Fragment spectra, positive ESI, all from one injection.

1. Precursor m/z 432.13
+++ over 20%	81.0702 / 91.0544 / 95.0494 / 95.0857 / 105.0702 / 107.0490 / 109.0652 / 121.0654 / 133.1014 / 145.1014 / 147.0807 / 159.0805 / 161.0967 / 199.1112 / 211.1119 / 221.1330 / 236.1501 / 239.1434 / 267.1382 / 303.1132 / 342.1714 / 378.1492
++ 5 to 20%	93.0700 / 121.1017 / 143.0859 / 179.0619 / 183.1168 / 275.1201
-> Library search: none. Formula: undetermined. Small ions: 133.1014 C10H13+, 109.0652 C7H9O+, 107.0490 C7H7O+. tR 9.5 min.

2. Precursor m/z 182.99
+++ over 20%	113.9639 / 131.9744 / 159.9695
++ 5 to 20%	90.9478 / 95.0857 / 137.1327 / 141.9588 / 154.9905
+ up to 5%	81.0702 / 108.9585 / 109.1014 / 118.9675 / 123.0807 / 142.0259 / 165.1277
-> Likely inorganic or metal-containing ion. Estimated probability 0.80. tR 9.5 min.

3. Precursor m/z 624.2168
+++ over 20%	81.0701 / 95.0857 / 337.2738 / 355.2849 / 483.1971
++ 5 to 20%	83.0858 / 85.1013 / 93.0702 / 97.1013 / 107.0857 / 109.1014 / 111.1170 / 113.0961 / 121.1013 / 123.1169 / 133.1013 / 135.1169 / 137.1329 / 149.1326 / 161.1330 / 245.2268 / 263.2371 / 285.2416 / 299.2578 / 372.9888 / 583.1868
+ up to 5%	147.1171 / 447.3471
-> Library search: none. Formula: undetermined. Small ions: 95.0857 C7H11+, 83.0858 C6H11+, 81.0701 C6H9+. tR 9.6 min.

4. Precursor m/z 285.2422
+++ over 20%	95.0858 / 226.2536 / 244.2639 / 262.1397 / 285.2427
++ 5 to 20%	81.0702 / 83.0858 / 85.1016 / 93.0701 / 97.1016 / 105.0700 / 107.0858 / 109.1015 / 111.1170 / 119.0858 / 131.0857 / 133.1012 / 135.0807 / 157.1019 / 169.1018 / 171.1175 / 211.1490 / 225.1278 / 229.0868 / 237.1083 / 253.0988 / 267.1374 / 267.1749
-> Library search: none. Formula: undetermined. Small ions: 95.0858 C7H11+, 83.0858 C6H11+, 81.0702 C6H9+. tR 9.6 min.

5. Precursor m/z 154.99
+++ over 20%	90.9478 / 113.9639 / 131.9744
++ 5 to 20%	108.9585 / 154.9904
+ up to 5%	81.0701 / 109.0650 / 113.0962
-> Reads as iron adduct ion (FeC4H7N2O+). Estimated probability 0.92. tR 9.6 min.

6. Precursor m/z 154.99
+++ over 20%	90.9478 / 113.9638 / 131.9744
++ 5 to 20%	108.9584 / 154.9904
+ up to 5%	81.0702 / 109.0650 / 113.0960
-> Reads as iron adduct ion (FeC4H7N2O+). Estimated probability 0.92. tR 9.8 min.

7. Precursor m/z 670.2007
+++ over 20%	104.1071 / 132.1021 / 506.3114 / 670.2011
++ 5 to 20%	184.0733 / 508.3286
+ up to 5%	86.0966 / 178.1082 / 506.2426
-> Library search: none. Formula: undetermined. Small ions: 132.1021 C6H14NO2+, 104.1071 C5H14NO+. Often a marker: 104.1071 (choline); isomers are possible. tR 9.8 min.

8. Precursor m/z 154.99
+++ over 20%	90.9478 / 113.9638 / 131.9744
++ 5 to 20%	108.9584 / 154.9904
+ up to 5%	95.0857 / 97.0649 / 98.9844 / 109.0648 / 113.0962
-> Reads as iron adduct ion (FeC4H7N2O+). Estimated probability 0.92. tR 9.9 min.

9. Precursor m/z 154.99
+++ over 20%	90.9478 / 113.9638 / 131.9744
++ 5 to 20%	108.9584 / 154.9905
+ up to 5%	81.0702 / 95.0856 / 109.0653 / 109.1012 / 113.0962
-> Reads as iron adduct ion (FeC4H7N2O+). Estimated probability 0.92. tR 10.0 min.

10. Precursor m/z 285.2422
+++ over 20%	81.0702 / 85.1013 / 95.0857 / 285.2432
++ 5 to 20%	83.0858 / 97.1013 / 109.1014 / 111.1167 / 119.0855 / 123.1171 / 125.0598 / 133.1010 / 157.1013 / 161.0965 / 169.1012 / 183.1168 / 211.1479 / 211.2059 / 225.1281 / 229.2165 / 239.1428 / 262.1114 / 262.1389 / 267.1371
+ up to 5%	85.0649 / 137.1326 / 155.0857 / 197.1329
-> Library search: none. Formula: undetermined. Small ions: 95.0857 C7H11+, 85.1013 C6H13+, 81.0702 C6H9+. tR 10.0 min.

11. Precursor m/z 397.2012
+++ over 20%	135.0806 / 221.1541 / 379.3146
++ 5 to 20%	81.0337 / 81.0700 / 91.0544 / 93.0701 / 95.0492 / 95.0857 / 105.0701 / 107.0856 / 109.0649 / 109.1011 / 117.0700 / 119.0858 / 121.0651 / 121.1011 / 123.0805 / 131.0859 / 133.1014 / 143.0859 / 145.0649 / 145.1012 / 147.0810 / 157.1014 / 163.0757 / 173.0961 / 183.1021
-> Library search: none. Formula: undetermined. Small ions: 135.0806 C9H11O+, 133.1014 C10H13+, 107.0856 C8H11+. tR 10.0 min.

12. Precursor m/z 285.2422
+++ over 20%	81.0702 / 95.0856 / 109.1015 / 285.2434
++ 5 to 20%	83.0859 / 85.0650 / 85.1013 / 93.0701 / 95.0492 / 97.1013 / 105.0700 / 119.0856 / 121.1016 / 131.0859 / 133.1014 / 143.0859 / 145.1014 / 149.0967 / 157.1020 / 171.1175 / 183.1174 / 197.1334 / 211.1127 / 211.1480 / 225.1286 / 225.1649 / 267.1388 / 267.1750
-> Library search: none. Formula: undetermined. Small ions: 109.1015 C8H13+, 95.0856 C7H11+, 81.0702 C6H9+. tR 10.1 min.

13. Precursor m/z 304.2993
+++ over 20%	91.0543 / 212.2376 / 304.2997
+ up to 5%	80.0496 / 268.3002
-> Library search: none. Formula: undetermined. Small ions: 91.0543 C7H7+. Often a marker: 91.0543 (benzyl or tropylium); isomers are possible. tR 10.2 min.

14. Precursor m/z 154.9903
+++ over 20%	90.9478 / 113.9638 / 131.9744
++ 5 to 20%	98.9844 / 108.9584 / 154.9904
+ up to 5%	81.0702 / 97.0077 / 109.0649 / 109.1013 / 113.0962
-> Likely inorganic or metal-containing ion. Estimated probability 0.80. tR 10.2 min.

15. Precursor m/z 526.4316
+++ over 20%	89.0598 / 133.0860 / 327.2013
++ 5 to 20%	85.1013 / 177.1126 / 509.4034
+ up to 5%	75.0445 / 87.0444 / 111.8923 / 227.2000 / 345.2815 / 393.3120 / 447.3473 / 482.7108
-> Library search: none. Formula: undetermined. Small ions: 133.0860 C6H13O3+, 89.0598 C4H9O2+, 85.1013 C6H13+. Often a marker: 133.0860 (polyethylene glycol unit), 89.0598 (polyethylene glycol unit); isomers are possible. tR 11.0 min.

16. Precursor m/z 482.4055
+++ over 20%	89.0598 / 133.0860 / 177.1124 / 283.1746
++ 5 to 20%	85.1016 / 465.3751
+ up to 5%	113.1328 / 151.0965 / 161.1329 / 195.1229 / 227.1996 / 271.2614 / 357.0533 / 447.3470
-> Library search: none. Formula: undetermined. Small ions: 133.0860 C6H13O3+, 89.0598 C4H9O2+, 85.1016 C6H13+. Often a marker: 133.0860 (polyethylene glycol unit), 89.0598 (polyethylene glycol unit); isomers are possible. tR 11.0 min.

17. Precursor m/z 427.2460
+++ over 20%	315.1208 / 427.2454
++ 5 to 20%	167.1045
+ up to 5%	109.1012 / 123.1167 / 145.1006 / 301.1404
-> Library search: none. Formula: undetermined. Small ions: 123.1167 C9H15+, 109.1012 C8H13+. tR 11.1 min.

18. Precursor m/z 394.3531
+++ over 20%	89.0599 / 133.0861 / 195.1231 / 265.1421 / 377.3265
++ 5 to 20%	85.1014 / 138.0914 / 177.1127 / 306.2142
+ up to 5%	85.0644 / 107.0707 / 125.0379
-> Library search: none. Formula: undetermined. Small ions: 133.0861 C6H13O3+, 89.0599 C4H9O2+, 85.1014 C6H13+. Often a marker: 133.0861 (polyethylene glycol unit), 89.0599 (polyethylene glycol unit); isomers are possible. tR 11.2 min.

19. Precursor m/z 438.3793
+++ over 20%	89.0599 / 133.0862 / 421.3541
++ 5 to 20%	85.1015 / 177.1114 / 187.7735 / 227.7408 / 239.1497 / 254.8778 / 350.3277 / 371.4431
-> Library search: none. Formula: undetermined. Small ions: 133.0862 C6H13O3+, 89.0599 C4H9O2+, 85.1015 C6H13+. Often a marker: 133.0862 (polyethylene glycol unit), 89.0599 (polyethylene glycol unit); isomers are possible. tR 11.2 min.

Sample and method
Study organism: Pseudonitzschia
Mass spectrometer: Q-Exactive
Preparation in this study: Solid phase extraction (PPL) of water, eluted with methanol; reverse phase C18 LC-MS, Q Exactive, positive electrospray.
Setting: coastal seawater site
Material: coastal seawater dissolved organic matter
Extract: unfiltered
Study: Pseudonitzschia Metabolomes
